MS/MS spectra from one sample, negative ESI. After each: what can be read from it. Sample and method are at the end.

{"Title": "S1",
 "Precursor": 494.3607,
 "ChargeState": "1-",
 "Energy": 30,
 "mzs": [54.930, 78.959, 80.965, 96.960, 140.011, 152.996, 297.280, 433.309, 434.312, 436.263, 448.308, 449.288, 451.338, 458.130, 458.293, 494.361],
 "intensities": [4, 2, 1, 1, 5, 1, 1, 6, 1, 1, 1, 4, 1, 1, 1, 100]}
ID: Probably LPE O-20:0, C25H54NO6P, as [M-H]-. A better scan would help confirm this. (p = 0.71). RT = 321 s.
Peaks:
m/z 78.959 O3P-
m/z 140.011 C2H7NO4P-
m/z 152.996 C3H6O5P-
m/z 297.280 C19H37O2-
m/z 433.309 C23H46O5P- (loss of C2H7NO)
m/z 494.361 precursor

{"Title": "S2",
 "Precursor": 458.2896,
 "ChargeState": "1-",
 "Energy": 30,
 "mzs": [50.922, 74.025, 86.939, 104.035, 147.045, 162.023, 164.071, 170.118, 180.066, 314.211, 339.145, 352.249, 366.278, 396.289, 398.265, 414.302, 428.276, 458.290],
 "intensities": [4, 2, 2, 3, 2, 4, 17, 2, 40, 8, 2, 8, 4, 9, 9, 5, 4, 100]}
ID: Composition C27H40NO5-; not identified further. Likely class: Carboxylic acids and derivatives. A better scan would help confirm this. (p = 0.97). RT = 319 s.
Peaks:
m/z 74.025 C2H4NO2-
m/z 104.035 C3H6NO3-
m/z 147.045 C9H7O2-
m/z 164.071 C9H10NO2-
m/z 170.118 C9H16NO2-
m/z 180.066 C9H10NO3-
m/z 314.211 C20H28NO2-
m/z 352.249 C20H34NO4-
m/z 396.289 C26H38NO2- (loss of CH2O3)
m/z 414.302 C26H40NO3- (loss of CO2)
m/z 458.290 precursor

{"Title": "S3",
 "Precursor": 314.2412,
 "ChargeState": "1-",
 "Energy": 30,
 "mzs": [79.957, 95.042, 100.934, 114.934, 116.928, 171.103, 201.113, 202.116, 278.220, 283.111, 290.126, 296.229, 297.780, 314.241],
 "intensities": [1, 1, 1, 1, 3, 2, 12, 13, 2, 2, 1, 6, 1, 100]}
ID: Composition C18H33O4-; not identified further. What was isolated is the M+1 isotope of that ion. RT = 319 s

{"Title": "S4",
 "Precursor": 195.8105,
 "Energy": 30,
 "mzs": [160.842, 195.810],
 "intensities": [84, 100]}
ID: Likely inorganic or metal-containing ion. A better scan would help confirm this. (p = 0.74). RT = 319 s

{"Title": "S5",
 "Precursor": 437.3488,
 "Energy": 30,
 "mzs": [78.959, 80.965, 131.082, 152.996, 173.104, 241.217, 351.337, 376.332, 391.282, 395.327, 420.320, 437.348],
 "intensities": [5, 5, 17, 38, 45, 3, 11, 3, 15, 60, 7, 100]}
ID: Probably FA 18:1 amide of arginine, C24H46N4O3, as [M-H]-. (p = 0.73). RT = 320 s.
Peaks:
m/z 131.082 C5H11N2O2-
m/z 173.104 C6H13N4O2-
m/z 241.217 C15H29O2-
m/z 351.337 C22H43N2O- (loss of C2H2N2O2)
m/z 376.332 C23H42N3O- (loss of CH3NO2)
m/z 391.282 C22H37N3O3-•
m/z 395.327 C23H43N2O3- (loss of CH2N2)
m/z 437.348 precursor

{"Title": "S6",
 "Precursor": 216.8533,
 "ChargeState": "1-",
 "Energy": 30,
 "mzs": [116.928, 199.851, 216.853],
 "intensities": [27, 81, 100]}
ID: Likely inorganic or metal-containing ion. (p = 0.80). RT = 318 s

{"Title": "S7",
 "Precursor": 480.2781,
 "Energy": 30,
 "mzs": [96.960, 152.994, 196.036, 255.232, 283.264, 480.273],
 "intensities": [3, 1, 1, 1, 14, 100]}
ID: Candidate ion formulas, none certain: C26H42NO5S- 0.48. RT = 321 s

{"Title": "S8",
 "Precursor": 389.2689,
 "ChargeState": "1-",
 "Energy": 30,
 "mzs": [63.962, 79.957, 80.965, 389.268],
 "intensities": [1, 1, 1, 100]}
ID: Composition C24H37O4-; not identified further. A better scan would help confirm this. RT = 320 s

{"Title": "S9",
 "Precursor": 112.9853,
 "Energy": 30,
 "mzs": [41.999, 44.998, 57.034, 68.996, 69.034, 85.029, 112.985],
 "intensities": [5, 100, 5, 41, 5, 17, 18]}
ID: Composition C2F3O2-; not identified further. Much of the strong signal is not assigned to this ion. RT = 322 s

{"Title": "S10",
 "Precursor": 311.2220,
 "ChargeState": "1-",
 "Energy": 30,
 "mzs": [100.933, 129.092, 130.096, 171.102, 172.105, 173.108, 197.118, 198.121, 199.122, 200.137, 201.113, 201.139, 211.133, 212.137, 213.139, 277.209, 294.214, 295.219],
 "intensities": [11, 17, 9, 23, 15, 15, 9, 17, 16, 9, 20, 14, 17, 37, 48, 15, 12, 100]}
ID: C18H31O4-; most likely C18H32O4 as [M-H]-. No structure assigned. Much of the strong signal is not assigned to this ion. RT = 321 s

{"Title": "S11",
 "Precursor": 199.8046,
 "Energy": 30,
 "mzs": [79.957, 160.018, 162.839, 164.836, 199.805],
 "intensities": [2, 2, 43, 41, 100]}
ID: Likely inorganic or metal-containing ion. A better scan would help confirm this. (p = 0.78). RT = 321 s

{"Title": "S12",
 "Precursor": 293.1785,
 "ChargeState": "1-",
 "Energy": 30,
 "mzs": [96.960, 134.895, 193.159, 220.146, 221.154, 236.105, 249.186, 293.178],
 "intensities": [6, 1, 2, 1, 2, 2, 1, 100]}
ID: [M-H]- of C14H30O4S; a weak lead is Myristyl sulfate, CCCCCCCCCCCCCCOS(=O)(=O)O or something close to it. Likely class: Organic sulfuric acids and derivatives. A better scan would help confirm this. (p = 0.63). RT = 318 s.
Possible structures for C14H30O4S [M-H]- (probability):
Myristyl sulfate, CCCCCCCCCCCCCCOS(=O)(=O)O: 0.63
something else: 0.37
Peaks:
m/z 96.960 HO4S-
m/z 193.159 C13H21O-
m/z 221.154 C14H21O2- (loss of H8O2S)
m/z 293.178 precursor

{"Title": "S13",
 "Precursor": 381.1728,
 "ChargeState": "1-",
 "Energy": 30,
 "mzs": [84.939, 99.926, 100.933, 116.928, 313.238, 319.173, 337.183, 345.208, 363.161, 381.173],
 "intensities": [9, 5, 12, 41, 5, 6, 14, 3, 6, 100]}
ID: Likely chromium adduct ion: CrC18H33O5-. (p = 0.50). RT = 319 s

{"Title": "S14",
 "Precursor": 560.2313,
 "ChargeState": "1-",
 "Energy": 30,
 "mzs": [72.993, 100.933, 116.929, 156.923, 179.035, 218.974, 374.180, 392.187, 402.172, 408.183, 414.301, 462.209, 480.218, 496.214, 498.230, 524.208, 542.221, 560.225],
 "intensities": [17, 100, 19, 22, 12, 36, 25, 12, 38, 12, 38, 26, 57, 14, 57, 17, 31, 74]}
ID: Precursor loses H2O to 542.221. Small ions: 72.993 C2HO3-. RT = 320 s

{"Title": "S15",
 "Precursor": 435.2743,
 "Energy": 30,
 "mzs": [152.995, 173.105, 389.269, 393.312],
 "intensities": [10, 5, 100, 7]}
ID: Composition C25H39O6-; not identified further. Likely class: Steroids and steroid derivatives. A better scan would help confirm this. (p = 0.97). RT = 319 s.
Peaks:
m/z 389.269 C24H37O4- (loss of CH2O2)

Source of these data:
Species: Mus musculus
Mass spectrometer: Thermo Orbitrap Exploris 120
Preparation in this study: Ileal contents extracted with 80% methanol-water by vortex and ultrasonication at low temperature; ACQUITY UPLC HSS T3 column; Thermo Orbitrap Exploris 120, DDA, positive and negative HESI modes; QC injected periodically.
Run details: strain: C57BL/6J; treatment: sodium fluoride (gavage); time: 8 weeks; dose: 24 mg/kg; extract: 80% methanol-water; material: ileal contents
Title: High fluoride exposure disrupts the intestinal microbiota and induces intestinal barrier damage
